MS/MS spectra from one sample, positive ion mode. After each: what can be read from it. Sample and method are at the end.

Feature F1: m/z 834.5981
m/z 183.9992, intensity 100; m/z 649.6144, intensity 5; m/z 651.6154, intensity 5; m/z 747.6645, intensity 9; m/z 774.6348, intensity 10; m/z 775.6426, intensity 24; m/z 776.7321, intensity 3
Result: Tentative composition C48H85NO8P+. This scan alone may not settle the call. It comes off at 55.0 min.

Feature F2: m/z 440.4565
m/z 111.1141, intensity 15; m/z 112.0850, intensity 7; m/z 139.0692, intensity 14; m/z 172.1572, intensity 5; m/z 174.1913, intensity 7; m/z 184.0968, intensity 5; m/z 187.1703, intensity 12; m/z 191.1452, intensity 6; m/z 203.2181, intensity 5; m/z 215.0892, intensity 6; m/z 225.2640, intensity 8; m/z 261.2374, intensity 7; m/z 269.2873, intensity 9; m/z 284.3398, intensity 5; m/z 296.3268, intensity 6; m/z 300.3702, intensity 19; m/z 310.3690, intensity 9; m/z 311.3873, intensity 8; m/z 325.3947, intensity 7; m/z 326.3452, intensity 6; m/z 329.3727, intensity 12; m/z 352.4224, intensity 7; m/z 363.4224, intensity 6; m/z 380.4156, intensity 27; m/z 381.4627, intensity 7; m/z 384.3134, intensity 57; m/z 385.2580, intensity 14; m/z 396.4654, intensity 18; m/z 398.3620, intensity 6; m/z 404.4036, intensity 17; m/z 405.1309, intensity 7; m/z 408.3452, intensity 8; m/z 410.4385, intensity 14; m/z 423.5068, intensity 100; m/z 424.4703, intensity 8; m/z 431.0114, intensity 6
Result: Tentative composition C27H58N3O+. This scan alone may not settle the call. It comes off at 55.0 min.

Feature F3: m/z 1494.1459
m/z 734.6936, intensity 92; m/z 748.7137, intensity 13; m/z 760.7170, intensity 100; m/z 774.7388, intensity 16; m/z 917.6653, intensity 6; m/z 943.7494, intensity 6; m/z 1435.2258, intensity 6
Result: Tentative composition C80H164N2NaO16P2+. Another ion of the same compound would help confirm this. Some main peaks are unassigned, so the spectrum may be mixed. It comes off at 55.1 min.

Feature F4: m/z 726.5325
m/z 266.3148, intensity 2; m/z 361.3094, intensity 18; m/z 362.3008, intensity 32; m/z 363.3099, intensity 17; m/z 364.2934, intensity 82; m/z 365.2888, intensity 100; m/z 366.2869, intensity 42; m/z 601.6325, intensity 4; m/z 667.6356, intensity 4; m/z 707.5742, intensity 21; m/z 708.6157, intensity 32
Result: Tentative composition C41H75NO7P+. The selected precursor is its M+2 isotope peak. It comes off at 55.3 min.

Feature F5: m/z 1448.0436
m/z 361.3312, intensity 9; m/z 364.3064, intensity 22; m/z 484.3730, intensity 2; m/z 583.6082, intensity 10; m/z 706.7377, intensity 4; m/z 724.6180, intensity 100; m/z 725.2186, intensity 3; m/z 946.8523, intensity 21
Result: Tentative composition C82H149N2O14P2+. Another ion of the same compound would help confirm this. Some main peaks are unassigned, so the spectrum may be mixed. It comes off at 55.3 min.

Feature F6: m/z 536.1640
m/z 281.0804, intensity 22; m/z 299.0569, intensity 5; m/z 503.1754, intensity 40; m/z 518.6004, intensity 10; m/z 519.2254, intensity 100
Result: Reads as siloxane background ion. This scan alone may not settle the call. It comes off at 55.4 min.

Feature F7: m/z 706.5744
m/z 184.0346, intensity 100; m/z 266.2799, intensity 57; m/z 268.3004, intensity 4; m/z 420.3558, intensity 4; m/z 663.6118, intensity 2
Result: Tentative composition C39H81NO7P+. This scan alone may not settle the call. Some main peaks are unassigned, so the spectrum may be mixed. It comes off at 55.4 min.

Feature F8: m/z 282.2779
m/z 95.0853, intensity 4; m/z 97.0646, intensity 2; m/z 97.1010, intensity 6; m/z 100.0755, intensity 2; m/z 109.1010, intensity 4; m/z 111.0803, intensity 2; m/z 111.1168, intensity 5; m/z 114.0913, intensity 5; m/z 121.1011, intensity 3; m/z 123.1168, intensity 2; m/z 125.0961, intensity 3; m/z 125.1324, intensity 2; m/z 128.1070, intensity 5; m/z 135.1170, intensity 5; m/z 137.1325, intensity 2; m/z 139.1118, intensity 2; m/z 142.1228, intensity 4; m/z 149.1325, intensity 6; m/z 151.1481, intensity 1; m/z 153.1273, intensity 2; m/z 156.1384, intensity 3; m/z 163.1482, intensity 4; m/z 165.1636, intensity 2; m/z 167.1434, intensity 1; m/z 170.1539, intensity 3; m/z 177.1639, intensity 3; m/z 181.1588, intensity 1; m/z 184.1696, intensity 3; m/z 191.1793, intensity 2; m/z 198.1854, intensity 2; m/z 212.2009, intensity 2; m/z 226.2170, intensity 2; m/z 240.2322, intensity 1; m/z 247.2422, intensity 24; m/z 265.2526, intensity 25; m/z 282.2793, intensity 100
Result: Tentatively the lipid FA 18:1 amide (C18H35NO, [M+H]+). It comes off at 55.4 min.
Fragment ions: 282.2793 C18H36NO+ precursor; 265.2526 C18H33O+ (loss of NH3); 247.2422 C18H31+ (loss of H2O + NH3); 226.2170 C14H28NO+ (loss of C4H8); 212.2009 C13H26NO+ (loss of C5H10); 198.1854 C12H24NO+ (loss of C6H12); 184.1696 C11H22NO+ (loss of C7H14); 170.1539 C10H20NO+ (loss of C8H16); 167.1434 C11H19O+ (loss of C7H17N); 165.1636 C12H21+ (loss of C6H15NO); 156.1384 C9H18NO+ (loss of C9H18); 153.1273 C10H17O+ (loss of C8H19N); 151.1481 C11H19+ (loss of C7H17NO); 149.1325 C11H17+ (loss of C7H19NO); 142.1228 C8H16NO+ (loss of C10H20); 139.1118 C9H15O+ (loss of C9H21N); 137.1325 C10H17+ (loss of C8H19NO); 135.1170 C10H15+ (loss of C8H21NO); 128.1070 C7H14NO+ (loss of C11H22); 125.1324 C9H17+ (loss of C9H19NO); 125.0961 C8H13O+ (loss of C10H23N); 123.1168 C9H15+ (loss of C9H21NO); 121.1011 C9H13+ (loss of C9H23NO); 114.0913 C6H12NO+ (loss of C12H24); 111.1168 C8H15+ (loss of C10H21NO); 111.0803 C7H11O+ (loss of C11H25N); 109.1010 C8H13+ (loss of C10H23NO); 100.0755 C5H10NO+ (loss of C13H26); 97.1010 C7H13+ (loss of C11H23NO); 97.0646 C6H9O+ (loss of C12H27N); 95.0853 C7H11+ (loss of C11H25NO)

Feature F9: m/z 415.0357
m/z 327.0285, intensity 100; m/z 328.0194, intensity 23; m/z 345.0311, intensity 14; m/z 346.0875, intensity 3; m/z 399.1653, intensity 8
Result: Reads as inorganic or metal-containing ion. This scan alone may not settle the call. It comes off at 55.5 min.

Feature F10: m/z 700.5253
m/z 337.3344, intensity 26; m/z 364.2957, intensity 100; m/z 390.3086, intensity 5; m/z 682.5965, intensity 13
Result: The ion is C39H75NO7P+. This scan alone may not settle the call. It comes off at 55.6 min.
Fragment ions: 364.2957 C23H40O3+•

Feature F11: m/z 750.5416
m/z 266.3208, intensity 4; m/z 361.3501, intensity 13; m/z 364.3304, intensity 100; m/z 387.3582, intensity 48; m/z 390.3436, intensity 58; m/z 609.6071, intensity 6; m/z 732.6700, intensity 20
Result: The ion is C43H77NO7P+. This scan alone may not settle the call. It comes off at 55.6 min.

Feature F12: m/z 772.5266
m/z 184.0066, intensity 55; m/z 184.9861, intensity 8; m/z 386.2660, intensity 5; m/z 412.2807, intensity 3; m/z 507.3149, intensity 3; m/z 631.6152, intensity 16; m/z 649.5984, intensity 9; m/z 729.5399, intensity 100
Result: Tentative composition C43H76NNaO7P+. This scan alone may not settle the call. Some main peaks are unassigned, so the spectrum may be mixed. It comes off at 55.7 min.

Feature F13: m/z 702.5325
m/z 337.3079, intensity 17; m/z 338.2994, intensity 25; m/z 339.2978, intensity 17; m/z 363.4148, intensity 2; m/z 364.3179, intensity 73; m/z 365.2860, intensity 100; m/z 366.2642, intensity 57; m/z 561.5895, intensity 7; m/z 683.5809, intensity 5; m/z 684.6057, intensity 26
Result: Tentative composition C39H75NO7P+. The selected precursor is its M+2 isotope peak. It comes off at 55.8 min.

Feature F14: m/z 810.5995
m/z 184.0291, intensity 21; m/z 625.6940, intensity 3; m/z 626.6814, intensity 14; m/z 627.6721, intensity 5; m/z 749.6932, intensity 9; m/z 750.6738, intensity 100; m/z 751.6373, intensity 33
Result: The ion is C46H85NO8P+. This scan alone may not settle the call. Some main peaks are unassigned, so the spectrum may be mixed. It comes off at 55.9 min.

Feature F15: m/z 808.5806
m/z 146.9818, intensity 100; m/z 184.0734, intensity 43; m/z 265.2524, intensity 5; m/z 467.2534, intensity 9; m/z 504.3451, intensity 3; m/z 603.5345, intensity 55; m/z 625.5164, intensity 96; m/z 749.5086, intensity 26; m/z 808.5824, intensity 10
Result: Tentatively the lipid PC 36:2 (C44H84NO8P, [M+Na]+). This scan alone may not settle the call. It comes off at 55.9 min.
Fragment ions: 808.5824 C44H84NNaO8P+ precursor; 749.5086 C41H75NaO8P+ (loss of C3H9N); 603.5345 C39H71O4+; 467.2534 C23H41NaO6P+; 265.2524 C18H33O+; 146.9818 C2H5NaO4P+

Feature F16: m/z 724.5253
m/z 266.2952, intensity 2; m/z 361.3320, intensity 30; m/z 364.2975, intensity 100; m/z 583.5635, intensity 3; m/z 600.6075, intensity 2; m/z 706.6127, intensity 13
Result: Probably PE 36:3, C41H76NO8P, as [M+H-H2O]+. This scan alone may not settle the call. It comes off at 55.9 min.
Fragment ions: 364.2975 C19H43NO3P+; 361.3320 C21H45O4+

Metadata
Species: Homo sapiens
Instrument: LTQ Orbitrap Velos
Preparation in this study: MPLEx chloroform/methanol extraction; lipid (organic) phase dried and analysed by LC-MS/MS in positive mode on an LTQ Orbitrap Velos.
Run details: treatment: MERS-CoV delta16 mutant infection; time: 12 hours; method: lipidomics, positive mode; material: Calu-3 2B4 cells
Data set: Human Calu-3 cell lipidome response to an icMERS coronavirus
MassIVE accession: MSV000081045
